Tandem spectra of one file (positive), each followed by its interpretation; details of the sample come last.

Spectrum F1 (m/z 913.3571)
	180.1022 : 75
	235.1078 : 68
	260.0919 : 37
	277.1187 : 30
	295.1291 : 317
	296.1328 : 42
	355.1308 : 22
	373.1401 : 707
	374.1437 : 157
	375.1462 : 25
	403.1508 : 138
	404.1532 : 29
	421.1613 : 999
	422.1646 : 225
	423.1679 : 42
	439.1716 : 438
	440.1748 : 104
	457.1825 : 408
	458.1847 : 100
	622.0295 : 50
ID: Best ion formula, uncertain: C40H57N4O20+. Class: Carboxylic acids and derivatives. Another ion of the same compound would help confirm this. Eluted at 3.1 min.

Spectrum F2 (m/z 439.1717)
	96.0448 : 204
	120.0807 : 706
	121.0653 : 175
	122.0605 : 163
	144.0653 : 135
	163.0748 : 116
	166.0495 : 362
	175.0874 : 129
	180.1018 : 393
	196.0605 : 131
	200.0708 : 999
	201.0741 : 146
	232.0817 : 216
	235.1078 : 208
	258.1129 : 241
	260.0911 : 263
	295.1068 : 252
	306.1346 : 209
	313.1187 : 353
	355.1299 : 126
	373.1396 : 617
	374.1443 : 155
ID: Best ion formula, uncertain: C20H27N2O9+. Class: Carboxylic acids and derivatives. Eluted at 3.1 min.

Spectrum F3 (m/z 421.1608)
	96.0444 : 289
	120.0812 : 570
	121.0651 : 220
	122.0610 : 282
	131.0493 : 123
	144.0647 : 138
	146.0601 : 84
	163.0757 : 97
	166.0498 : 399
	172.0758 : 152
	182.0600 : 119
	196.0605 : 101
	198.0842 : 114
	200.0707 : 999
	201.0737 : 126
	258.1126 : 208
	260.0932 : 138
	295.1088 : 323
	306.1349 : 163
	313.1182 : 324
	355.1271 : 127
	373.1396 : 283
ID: Best ion formula, uncertain: C20H25N2O8+. Another ion of the same compound would help confirm this. Eluted at 3.1 min.

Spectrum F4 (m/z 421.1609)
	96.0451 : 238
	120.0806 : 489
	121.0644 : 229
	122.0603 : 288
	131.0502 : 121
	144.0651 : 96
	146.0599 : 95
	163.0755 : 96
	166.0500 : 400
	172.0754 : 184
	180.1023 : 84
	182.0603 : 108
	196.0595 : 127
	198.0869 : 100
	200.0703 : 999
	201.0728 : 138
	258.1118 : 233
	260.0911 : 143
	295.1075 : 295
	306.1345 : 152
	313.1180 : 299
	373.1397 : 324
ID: Best ion formula, uncertain: C20H25N2O8+. Another ion of the same compound would help confirm this. Eluted at 3.2 min.

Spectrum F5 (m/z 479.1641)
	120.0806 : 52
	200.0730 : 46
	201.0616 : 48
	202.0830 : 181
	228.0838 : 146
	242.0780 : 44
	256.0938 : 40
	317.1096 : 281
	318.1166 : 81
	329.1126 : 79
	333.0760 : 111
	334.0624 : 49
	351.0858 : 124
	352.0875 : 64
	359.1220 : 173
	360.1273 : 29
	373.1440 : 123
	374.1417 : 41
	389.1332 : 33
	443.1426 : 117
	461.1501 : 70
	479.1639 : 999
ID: Neutral losses: 2 H2O to 443.1426, C6H10O5 to 317.1096. Likely formula C20H28N2O10 ([M+Na]+, ion C20H28N2NaO10+). Class: Carboxylic acids and derivatives. Another ion of the same compound would help confirm this. Eluted at 3.2 min.

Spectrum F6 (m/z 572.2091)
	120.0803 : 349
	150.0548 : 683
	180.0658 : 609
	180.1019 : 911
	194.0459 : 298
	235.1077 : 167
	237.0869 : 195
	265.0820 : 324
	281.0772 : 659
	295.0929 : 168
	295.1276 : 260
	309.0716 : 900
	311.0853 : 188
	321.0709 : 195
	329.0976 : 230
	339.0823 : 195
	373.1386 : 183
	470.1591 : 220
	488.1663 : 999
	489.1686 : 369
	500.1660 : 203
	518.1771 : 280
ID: Neutral losses: 3 H2O to 518.1771. Formula candidates: C20H40NNaO14P+ (100% of fragment height). Eluted at 3.3 min.

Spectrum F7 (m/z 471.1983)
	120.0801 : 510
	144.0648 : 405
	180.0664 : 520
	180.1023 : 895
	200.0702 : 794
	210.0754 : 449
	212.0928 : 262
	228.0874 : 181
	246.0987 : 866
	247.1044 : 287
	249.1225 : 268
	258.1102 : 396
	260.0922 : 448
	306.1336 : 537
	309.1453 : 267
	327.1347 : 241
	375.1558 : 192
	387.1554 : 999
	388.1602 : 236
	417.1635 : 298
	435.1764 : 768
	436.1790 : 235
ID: Neutral losses: 2 H2O to 435.1764, C6H10O5 to 309.1453. By mass alone: 144.0648 C6H10NO3+. Eluted at 3.4 min.

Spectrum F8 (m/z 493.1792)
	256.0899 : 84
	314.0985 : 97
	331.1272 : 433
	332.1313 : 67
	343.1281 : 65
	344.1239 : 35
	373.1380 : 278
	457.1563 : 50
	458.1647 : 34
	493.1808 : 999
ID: Neutral losses: 2 H2O to 457.1563, C6H10O5 to 331.1272. Eluted at 3.4 min.

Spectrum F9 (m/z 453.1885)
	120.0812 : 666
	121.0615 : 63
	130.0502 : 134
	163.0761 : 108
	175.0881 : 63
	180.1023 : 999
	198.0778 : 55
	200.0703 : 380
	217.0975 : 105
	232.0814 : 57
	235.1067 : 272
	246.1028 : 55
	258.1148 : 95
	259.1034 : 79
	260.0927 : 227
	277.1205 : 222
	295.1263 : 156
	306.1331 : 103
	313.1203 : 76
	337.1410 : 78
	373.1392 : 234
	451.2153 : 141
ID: By mass alone: 130.0502 C5H8NO3+. Eluted at 3.4 min.

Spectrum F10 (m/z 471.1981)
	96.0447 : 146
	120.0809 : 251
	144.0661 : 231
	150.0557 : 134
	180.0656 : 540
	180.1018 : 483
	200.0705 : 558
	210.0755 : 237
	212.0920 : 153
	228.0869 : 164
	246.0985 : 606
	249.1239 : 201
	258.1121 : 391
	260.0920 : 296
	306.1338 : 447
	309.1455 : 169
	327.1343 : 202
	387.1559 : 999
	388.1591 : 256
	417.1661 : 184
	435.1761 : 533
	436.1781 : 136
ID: Neutral losses: 2 H2O to 435.1761, 3 H2O to 417.1661, C6H10O5 to 309.1455. By mass alone: 144.0661 C6H10NO3+, 96.0447 C5H6NO+. Eluted at 3.5 min.

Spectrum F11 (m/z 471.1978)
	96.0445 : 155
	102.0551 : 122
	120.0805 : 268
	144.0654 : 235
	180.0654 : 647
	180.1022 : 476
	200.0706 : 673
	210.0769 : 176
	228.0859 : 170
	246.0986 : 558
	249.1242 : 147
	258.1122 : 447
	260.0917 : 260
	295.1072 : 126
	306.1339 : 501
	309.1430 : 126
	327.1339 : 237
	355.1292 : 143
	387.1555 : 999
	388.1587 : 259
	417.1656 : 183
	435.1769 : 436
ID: Neutral losses: 2 H2O to 435.1769, 3 H2O to 417.1656. Formula candidates: C21H31N2O10+ (93% of fragment height). Under C21H31N2O10+: fragment formulas: 435.1769 C21H27N2O8+, 387.1555 C20H23N2O6+, 306.1339 C16H20NO5+, 260.0917 C14H14NO4+, 258.1122 C15H16NO3+, 180.0654 C9H10NO3+. Eluted at 3.5 min.

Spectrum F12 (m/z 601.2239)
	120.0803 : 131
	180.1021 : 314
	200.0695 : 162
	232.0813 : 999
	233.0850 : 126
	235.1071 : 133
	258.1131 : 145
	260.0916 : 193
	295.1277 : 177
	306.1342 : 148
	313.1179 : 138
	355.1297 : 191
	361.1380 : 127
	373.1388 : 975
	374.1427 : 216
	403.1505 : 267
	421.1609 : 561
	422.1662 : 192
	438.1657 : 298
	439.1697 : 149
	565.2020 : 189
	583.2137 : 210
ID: Neutral losses: H2O to 583.2137, 2 H2O to 565.2020, C6H12O6 to 421.1609. Eluted at 3.6 min.

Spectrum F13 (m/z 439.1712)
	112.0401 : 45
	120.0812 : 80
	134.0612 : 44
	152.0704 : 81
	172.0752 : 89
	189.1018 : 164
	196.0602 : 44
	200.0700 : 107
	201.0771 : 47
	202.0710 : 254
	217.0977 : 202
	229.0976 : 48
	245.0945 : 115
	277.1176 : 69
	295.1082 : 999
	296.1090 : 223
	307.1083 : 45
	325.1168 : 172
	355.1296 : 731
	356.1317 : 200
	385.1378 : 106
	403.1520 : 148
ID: Neutral losses: 3 H2O to 385.1378. By mass alone: 152.0704 C8H10NO2+. Eluted at 3.7 min.

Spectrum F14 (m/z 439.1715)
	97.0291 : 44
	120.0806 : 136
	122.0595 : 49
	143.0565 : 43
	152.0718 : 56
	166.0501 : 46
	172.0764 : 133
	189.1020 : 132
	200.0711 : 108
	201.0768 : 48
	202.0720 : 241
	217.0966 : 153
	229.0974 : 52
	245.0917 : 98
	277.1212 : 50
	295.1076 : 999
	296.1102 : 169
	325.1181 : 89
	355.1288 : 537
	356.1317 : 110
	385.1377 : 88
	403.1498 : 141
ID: Neutral losses: 2 H2O to 403.1498. Eluted at 3.7 min.

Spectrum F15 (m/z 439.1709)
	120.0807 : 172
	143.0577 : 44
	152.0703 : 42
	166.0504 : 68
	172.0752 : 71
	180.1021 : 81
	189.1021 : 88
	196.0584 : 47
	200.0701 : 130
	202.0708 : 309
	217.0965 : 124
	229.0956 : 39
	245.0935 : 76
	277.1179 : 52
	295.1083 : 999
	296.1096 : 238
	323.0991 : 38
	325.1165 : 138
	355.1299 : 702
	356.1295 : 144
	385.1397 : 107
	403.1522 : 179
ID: Neutral losses: 3 H2O to 385.1397. [M+H]+ of C20H26N2O9; probably COC(=O)C(Cc1ccccc1)NC(=O)C(CC(=O)O)NC(CCCC(=O)O)C(=O)O or a near isomer. Class: Carboxylic acids and derivatives. A better scan would help confirm this. Eluted at 3.7 min.
Candidates for C20H26N2O9 [M+H]+, with the chance of each: COC(=O)C(Cc1ccccc1)NC(=O)C(CC(=O)O)NC(CCCC(=O)O)C(=O)O (85%); something else (15%)

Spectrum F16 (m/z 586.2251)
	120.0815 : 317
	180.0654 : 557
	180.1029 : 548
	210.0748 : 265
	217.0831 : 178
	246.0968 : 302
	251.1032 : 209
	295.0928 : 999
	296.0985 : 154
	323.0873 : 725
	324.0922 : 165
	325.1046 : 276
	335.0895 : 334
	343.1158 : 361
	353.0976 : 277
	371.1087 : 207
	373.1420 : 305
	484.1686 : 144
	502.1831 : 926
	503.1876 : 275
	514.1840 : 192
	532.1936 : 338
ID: Neutral losses: 3 H2O to 532.1936. Eluted at 3.8 min.

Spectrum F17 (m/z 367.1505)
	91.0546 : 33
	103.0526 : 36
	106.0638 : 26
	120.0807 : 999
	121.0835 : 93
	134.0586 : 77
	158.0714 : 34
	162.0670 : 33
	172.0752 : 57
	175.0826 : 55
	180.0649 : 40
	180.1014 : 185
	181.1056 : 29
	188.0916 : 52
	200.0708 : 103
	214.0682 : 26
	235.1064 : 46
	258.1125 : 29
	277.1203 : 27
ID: Fragments: 188.0916 C8H14NO4+, 172.0752 C11H10NO+. Best ion formula, uncertain: C17H23N2O7+. Class: Carboxylic acids and derivatives. Eluted at 4.3 min.
Candidates for C17H22N2O7 [M+H]+, with the chance of each: COC(=O)C(Cc1ccccc1)NC(=O)C(CC(=O)O)NC(C)C(=O)O (22%); something else (78%)

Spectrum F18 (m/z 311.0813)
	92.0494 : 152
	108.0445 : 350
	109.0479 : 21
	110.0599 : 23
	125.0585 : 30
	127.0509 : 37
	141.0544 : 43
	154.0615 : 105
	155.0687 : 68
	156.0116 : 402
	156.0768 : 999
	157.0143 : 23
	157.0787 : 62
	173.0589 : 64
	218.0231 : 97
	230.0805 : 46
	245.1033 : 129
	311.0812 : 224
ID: Main product ions: 156.0768 C6H10N3O2+, 156.0116 C6H6NO2S+. Likely Sulfadimethoxine, COc1cc(NS(=O)(=O)c2ccc(N)cc2)nc(OC)n1 (C12H14N4O4S, [M+H]+). Class: Benzene and substituted derivatives. Eluted at 4.3 min.
Candidates for C12H14N4O4S [M+H]+, with the chance of each: Sulfadimethoxine, COc1cc(NS(=O)(=O)c2ccc(N)cc2)nc(OC)n1 (79%); sulphamoprine, COc1cc(OC)nc(NS(=O)(=O)c2ccc(N)cc2)n1 (9%); Sulfadoxine, COc1ncnc(NS(=O)(=O)c2ccc(N)cc2)c1OC (5%); something else (7%)

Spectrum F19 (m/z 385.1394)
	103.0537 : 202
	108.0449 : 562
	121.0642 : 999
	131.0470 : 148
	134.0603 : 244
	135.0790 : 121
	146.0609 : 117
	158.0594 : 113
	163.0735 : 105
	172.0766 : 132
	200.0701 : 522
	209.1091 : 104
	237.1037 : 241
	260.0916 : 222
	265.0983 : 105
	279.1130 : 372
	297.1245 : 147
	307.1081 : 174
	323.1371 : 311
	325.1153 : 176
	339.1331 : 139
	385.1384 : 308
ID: Neutral losses: CH2O2 to 339.1331. By mass alone: 108.0449 C6H6NO+, 103.0537 C8H7+. Eluted at 4.5 min.

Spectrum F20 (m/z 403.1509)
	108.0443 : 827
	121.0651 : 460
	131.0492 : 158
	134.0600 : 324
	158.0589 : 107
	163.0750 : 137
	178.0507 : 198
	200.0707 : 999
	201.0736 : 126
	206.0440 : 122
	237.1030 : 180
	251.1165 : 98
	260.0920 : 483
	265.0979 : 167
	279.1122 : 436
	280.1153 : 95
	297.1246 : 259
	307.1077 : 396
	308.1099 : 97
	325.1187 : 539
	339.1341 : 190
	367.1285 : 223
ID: Neutral losses: 2 H2O to 367.1285, CH2O2 + H2O to 339.1341. Best ion formula, uncertain: C20H23N2O7+. Eluted at 4.5 min.

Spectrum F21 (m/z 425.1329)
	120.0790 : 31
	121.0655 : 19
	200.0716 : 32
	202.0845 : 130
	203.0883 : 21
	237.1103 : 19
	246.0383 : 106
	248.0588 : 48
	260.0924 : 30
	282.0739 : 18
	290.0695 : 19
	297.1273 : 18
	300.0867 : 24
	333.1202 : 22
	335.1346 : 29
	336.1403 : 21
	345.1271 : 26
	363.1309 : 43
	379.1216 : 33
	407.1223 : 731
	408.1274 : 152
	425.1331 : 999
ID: Neutral losses: H2O to 407.1223. Formula candidates: C20H20F3N2O5+ (96% of fragment height). Eluted at 4.5 min.

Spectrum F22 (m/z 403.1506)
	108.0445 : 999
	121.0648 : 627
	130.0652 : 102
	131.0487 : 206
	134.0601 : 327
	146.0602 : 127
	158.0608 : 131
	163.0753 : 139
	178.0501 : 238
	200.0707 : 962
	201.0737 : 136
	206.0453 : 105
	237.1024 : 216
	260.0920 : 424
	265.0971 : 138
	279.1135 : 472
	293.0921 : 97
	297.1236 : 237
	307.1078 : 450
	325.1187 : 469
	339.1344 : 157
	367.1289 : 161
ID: Neutral losses: 2 H2O to 367.1289, CH2O2 + H2O to 339.1344. Best ion formula, uncertain: C20H23N2O7+. Eluted at 4.5 min.

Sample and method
Source given for the study: food metagenome
Instrument: maXis
Preparation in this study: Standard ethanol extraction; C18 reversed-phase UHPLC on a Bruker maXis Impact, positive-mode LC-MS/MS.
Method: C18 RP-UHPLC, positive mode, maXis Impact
Extract: ethanol
Material: zero calorie sweetener
Dataset: GFOP - Food - Plate10 complex condiments
